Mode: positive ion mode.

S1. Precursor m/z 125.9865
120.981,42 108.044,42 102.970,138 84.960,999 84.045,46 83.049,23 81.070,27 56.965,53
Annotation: Reads as calcium adduct ion (CaC3H4NO2+). (p = 0.65). tR 3.6 min.

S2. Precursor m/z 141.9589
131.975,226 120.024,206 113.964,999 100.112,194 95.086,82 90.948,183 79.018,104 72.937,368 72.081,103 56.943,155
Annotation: Reads as inorganic or metal-containing ion. (p = 0.80). tR 3.6 min.

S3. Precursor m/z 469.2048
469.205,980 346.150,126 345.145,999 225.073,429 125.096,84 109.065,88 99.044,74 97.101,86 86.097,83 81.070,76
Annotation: Ion formula probably C21H34NaO10+. Another ion of the same compound would help confirm this. tR 3.6 min.

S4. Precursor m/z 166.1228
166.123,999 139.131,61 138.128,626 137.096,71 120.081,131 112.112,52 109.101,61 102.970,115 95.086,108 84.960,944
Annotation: Ion formula probably C10H16NO+. May be an in-source fragment. tR 3.6 min.

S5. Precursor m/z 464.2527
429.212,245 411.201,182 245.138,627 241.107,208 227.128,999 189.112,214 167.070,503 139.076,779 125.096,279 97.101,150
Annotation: By mass alone: 125.096 C8H13O+, 97.101 C7H13+. Formula: undetermined. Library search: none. tR 3.6 min.

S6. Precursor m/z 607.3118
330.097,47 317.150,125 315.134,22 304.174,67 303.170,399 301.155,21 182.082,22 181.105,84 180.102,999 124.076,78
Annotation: Ion C33H43N4O7+, likely [M+H]+ of C33H42N4O7; structure open. (p = 0.71). tR 3.6 min.
Peaks: 124.076 = C7H10NO+ | 180.102 = C10H14NO2+ | 303.170 = C17H23N2O3+ | 317.150 = C17H21N2O4+ | 330.097 = C17H16NO6+

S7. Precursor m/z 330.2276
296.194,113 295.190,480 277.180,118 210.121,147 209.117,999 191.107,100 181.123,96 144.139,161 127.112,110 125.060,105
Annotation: Ion C17H32NO5+, likely [M+NH4]+ of C17H28O5; structure open. Much of the strong signal is not assigned to this ion. tR 3.6 min.

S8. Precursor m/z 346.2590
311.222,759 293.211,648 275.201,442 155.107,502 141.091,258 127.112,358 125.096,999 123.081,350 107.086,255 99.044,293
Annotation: Ion C18H36NO5+, likely [M+NH4]+ of C18H32O5; structure open. (p = 0.89). tR 3.6 min.
Peaks: 99.044 = C5H7O2+ | 107.086 = C8H11+ | 123.081 = C8H11O+ | 125.096 = C8H13O+ | 127.112 = C8H15O+ | 141.091 = C8H13O2+ | 155.107 = C9H15O2+ loss of C9H21NO3 | 275.201 = C18H27O2+ loss of H9NO3 | 293.211 = C18H29O3+ loss of 2 H2O + NH3 | 311.222 = C18H31O4+ loss of H2O + NH3

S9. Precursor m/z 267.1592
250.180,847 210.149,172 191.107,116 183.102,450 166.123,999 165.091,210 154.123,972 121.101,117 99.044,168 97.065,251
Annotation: The ion is C15H23O4+. Much of the strong signal is not assigned to this ion. tR 3.6 min.

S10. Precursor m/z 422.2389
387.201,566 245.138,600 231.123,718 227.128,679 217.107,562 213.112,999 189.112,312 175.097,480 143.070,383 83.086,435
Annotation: Ion formula probably C19H36NO9+. tR 3.6 min.
Peaks: 83.086 = C6H11+ | 143.070 = C7H11O3+ | 175.097 = C8H15O4+ | 189.112 = C9H17O4+ | 213.112 = C11H17O4+ | 217.107 = C10H17O5+ | 227.128 = C12H19O4+ loss of C7H17NO5 | 231.123 = C11H19O5+ loss of C8H17NO4 | 245.138 = C12H21O5+ loss of C7H15NO4 | 387.201 = C19H31O8+ loss of H2O + NH3

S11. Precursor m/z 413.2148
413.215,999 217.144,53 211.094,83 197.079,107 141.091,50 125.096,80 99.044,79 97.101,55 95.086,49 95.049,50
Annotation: Ion C19H34NaO8+, likely [M+Na]+ of C19H34O8; structure open. (p = 0.79). tR 3.6 min.
Peaks: 95.049 = C6H7O+ | 95.086 = C7H11+ | 97.101 = C7H13+ | 99.044 = C5H7O2+ | 125.096 = C8H13O+ | 141.091 = C8H13O2+ | 197.079 = C8H14NaO4+ | 211.094 = C9H16NaO4+ | 217.144 = C11H21O4+ loss of C8H13NaO4 | 413.215 = C19H34NaO8+ precursor

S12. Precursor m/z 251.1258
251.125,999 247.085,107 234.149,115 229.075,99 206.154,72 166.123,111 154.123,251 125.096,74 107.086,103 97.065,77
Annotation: The ion is C12H20NaO4+. Another ion of the same compound would help confirm this. (p = 0.97). tR 3.7 min.
Peaks: 97.065 = C6H9O+ loss of C6H11NaO3 | 107.086 = C8H11+ loss of C4H9NaO4 | 125.096 = C8H13O+ loss of C4H7NaO3 | 251.125 = C12H20NaO4+ precursor

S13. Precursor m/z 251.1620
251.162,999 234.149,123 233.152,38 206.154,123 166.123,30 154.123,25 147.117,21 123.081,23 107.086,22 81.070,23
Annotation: Ion formula probably C13H24NaO3+. This scan alone may not settle the call. tR 3.7 min.

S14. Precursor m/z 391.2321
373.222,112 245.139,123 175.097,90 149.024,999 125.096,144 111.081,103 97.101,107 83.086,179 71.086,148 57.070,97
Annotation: Ion formula probably C19H35O8+. tR 3.7 min.
Peaks: 57.070 = C4H9+ | 71.086 = C5H11+ | 83.086 = C6H11+ | 97.101 = C7H13+ | 111.081 = C7H11O+ | 125.096 = C8H13O+ | 149.024 = C8H5O3+ | 175.097 = C8H15O4+ | 245.139 = C12H21O5+ loss of C7H14O3 | 373.222 = C19H33O7+ loss of H2O

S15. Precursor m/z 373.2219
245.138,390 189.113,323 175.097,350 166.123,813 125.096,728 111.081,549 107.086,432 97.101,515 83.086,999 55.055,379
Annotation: Ion C19H33O7+, likely [M+H]+ of C19H32O7; structure open. (p = 0.78). tR 3.7 min.
Peaks: 55.055 = C4H7+ | 83.086 = C6H11+ | 97.101 = C7H13+ | 107.086 = C8H11+ | 111.081 = C7H11O+ | 125.096 = C8H13O+ | 175.097 = C8H15O4+ loss of C11H18O3 | 189.113 = C9H17O4+ loss of C10H16O3 | 245.138 = C12H21O5+ loss of C7H12O2

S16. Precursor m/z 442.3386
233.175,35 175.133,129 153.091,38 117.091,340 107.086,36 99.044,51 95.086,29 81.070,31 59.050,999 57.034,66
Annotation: Tentatively PPG (7), CC(O)COC(C)COC(C)COC(C)COC(C)COC(C)COC(C)CO (C21H44O8, [M+NH4]+). Class: Organooxygen compounds. (p = 0.70). tR 3.7 min.
Peaks: 57.034 = C3H5O+ | 59.050 = C3H7O+ | 99.044 = C5H7O2+ | 117.091 = C6H13O2+ | 175.133 = C9H19O3+
Chance of each structure for C21H44O8 [M+NH4]+: PPG (7), CC(O)COC(C)COC(C)COC(C)COC(C)COC(C)COC(C)CO: 0.70 | CC(O)COCC(C)OCC(C)OCC(C)OCC(C)OCC(C)OCC(C)O: 0.05 | not listed: 0.25

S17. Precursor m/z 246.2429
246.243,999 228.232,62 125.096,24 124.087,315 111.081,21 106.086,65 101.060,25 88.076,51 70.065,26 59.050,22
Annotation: The ion is C14H32NO2+. tR 3.7 min.

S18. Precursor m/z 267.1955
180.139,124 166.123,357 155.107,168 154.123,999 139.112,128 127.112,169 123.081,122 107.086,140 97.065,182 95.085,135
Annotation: Ion formula probably C16H27O3+. (p = 0.87). tR 3.7 min.
Peaks: 95.085 = C7H11+ loss of C9H16O3 | 97.065 = C6H9O+ loss of C10H18O2 | 107.086 = C8H11+ loss of C8H16O3 | 123.081 = C8H11O+ loss of C8H16O2 | 127.112 = C8H15O+ loss of C8H12O2 | 139.112 = C9H15O+ loss of C7H12O2 | 155.107 = C9H15O2+ loss of C7H12O
Chance of each structure for C16H26O3 [M+H]+: COC(=O)C=C(C)CCC=C(C)CCC1OC1(C)C: 0.30 | Juvenile hormone II acid, CCC1(C)OC1CCC(C)=CCCC(C)=CC(=O)O: 0.07 | CCC(=CCCC(C)=CC(=O)O)CCC1OC1(C)C: 0.03 | not listed: 0.60

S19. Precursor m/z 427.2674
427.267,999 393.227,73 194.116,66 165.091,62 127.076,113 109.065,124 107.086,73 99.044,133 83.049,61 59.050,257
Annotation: Probably MG 18:1;O3, C21H40O7, as [M+Na]+. Another ion of the same compound would help confirm this. (p = 0.74). tR 3.7 min.
Peaks: 59.050 = C3H7O+ | 83.049 = C5H7O+ | 99.044 = C5H7O2+ | 107.086 = C8H11+ | 109.065 = C7H9O+ | 127.076 = C7H11O2+ | 165.091 = C10H13O2+ | 427.267 = C21H40NaO7+ precursor

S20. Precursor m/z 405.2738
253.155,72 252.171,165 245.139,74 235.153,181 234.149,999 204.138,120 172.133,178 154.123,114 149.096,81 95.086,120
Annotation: By mass alone: 172.133 C9H18NO2+, 154.123 C9H16NO+, 149.096 C10H13O+, 95.086 C7H11+. Tentative formulas, best first: C23H37N2O4+ (score 0.08, explains 80%). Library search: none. tR 3.7 min.

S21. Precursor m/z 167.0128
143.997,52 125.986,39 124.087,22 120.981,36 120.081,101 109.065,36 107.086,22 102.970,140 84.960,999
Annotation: Reads as calcium adduct ion (CaC5H7N2O2+). (p = 0.86). tR 3.8 min.

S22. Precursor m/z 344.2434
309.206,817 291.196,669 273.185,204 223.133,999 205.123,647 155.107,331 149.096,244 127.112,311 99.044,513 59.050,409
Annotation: Ion C18H34NO5+, likely [M+NH4]+ of C18H30O5; structure open. (p = 0.88). tR 3.8 min.
Peaks: 59.050 = C3H7O+ | 99.044 = C5H7O2+ | 127.112 = C8H15O+ | 149.096 = C10H13O+ loss of C8H21NO4 | 155.107 = C9H15O2+ loss of C9H19NO3 | 273.185 = C18H25O2+ loss of H9NO3 | 291.196 = C18H27O3+ loss of 2 H2O + NH3 | 309.206 = C18H29O4+ loss of H2O + NH3

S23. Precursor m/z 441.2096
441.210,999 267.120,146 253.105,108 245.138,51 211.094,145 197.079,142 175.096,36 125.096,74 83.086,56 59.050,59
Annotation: Ion formula probably C20H34NaO9+. tR 3.8 min.
Peaks: 59.050 = C3H7O+ | 83.086 = C6H11+ | 125.096 = C8H13O+ | 175.096 = C8H15O4+ | 197.079 = C8H14NaO4+ | 211.094 = C9H16NaO4+ | 245.138 = C12H21O5+ loss of C8H13NaO4 | 253.105 = C11H18NaO5+ loss of C9H16O4 | 267.120 = C12H20NaO5+ loss of C8H14O4 | 441.210 = C20H34NaO9+ precursor

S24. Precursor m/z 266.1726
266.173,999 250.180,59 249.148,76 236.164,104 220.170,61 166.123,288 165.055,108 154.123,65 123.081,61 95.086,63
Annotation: By mass alone: 154.123 C9H16NO+, 95.086 C7H11+. Formula: undetermined. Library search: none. tR 3.8 min.

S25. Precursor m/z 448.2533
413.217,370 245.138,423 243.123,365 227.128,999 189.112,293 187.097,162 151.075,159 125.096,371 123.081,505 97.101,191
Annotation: Ion formula probably C21H38NO9+. tR 3.8 min.
Peaks: 97.101 = C7H13+ | 123.081 = C8H11O+ | 125.096 = C8H13O+ | 151.075 = C9H11O2+ | 187.097 = C9H15O4+ | 189.112 = C9H17O4+ | 227.128 = C12H19O4+ | 243.123 = C12H19O5+ | 245.138 = C12H21O5+ | 413.217 = C21H33O8+ loss of H2O + NH3

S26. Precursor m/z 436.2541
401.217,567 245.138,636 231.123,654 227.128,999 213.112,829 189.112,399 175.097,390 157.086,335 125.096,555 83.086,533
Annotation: Ion formula probably C20H38NO9+. tR 3.8 min.
Peaks: 83.086 = C6H11+ | 125.096 = C8H13O+ | 157.086 = C8H13O3+ | 175.097 = C8H15O4+ | 189.112 = C9H17O4+ | 213.112 = C11H17O4+ | 227.128 = C12H19O4+ | 231.123 = C11H19O5+ | 245.138 = C12H21O5+ loss of C8H17NO4 | 401.217 = C20H33O8+ loss of H2O + NH3

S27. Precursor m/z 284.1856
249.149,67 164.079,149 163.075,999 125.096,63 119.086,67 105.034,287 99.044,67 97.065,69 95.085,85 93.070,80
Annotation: Ion C15H26NO4+, likely [M+NH4]+ of C15H22O4; structure open. Much of the strong signal is not assigned to this ion. tR 3.8 min.

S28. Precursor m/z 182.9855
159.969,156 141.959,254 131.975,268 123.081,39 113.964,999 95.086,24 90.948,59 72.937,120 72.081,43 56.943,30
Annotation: Reads as inorganic or metal-containing ion. (p = 0.80). tR 3.8 min.

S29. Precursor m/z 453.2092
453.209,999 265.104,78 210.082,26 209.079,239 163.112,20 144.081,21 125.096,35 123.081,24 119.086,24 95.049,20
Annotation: Ion formula probably C21H34NaO9+. (p = 0.58). tR 3.8 min.
Peaks: 95.049 = C6H7O+ | 119.086 = C9H11+ | 123.081 = C8H11O+ | 125.096 = C8H13O+ | 163.112 = C11H15O+ | 209.079 = C9H14NaO4+ | 265.104 = C12H18NaO5+ loss of C9H16O4 | 453.209 = C21H34NaO9+ precursor

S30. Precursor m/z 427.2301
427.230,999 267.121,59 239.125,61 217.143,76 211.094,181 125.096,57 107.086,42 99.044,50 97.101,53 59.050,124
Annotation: Ion formula probably C20H36NaO8+. tR 3.9 min.
Peaks: 59.050 = C3H7O+ | 97.101 = C7H13+ | 99.044 = C5H7O2+ | 107.086 = C8H11+ | 125.096 = C8H13O+ | 211.094 = C9H16NaO4+ | 217.143 = C11H21O4+ | 239.125 = C11H20NaO4+ loss of C9H16O4 | 267.121 = C12H20NaO5+ loss of C8H16O3 | 427.230 = C20H36NaO8+ precursor

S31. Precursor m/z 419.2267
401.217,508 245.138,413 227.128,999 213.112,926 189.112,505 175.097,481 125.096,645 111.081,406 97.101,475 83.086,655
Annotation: Ion formula probably C20H35O9+. tR 3.9 min.
Peaks: 83.086 = C6H11+ | 97.101 = C7H13+ | 111.081 = C7H11O+ | 125.096 = C8H13O+ | 175.097 = C8H15O4+ | 189.112 = C9H17O4+ | 213.112 = C11H17O4+ | 227.128 = C12H19O4+ loss of C8H16O5 | 245.138 = C12H21O5+ loss of C8H14O4 | 401.217 = C20H33O8+ loss of H2O

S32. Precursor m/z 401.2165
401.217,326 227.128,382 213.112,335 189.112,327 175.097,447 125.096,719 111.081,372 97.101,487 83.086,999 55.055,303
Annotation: Ion formula probably C20H33O8+. (p = 0.70). tR 3.9 min.
Peaks: 55.055 = C4H7+ | 83.086 = C6H11+ | 97.101 = C7H13+ | 111.081 = C7H11O+ | 125.096 = C8H13O+ | 175.097 = C8H15O4+ | 189.112 = C9H17O4+ | 213.112 = C11H17O4+ loss of C9H16O4 | 227.128 = C12H19O4+ loss of C8H14O4 | 401.217 = C20H33O8+ precursor

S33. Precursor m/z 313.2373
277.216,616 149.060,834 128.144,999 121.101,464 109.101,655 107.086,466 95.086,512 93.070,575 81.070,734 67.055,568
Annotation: Ion C18H33O4+, likely [M+H]+ of C18H32O4; structure open. (p = 0.78). tR 3.9 min.
Peaks: 67.055 = C5H7+ | 81.070 = C6H9+ | 93.070 = C7H9+ | 95.086 = C7H11+ | 107.086 = C8H11+ | 109.101 = C8H13+ | 121.101 = C9H13+ loss of C9H20O4 | 149.060 = C9H9O2+ loss of C9H24O2 | 277.216 = C18H29O2+ loss of 2 H2O

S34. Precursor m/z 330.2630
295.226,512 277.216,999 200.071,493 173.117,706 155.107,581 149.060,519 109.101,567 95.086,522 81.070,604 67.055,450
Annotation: Ion formula probably C18H36NO4+. (p = 0.83). tR 3.9 min.
Peaks: 67.055 = C5H7+ | 81.070 = C6H9+ | 95.086 = C7H11+ | 109.101 = C8H13+ | 149.060 = C9H9O2+ loss of C9H27NO2 | 155.107 = C9H15O2+ loss of C9H21NO2 | 173.117 = C9H17O3+ loss of C9H19NO | 277.216 = C18H29O2+ loss of 2 H2O + NH3 | 295.226 = C18H31O3+ loss of H2O + NH3
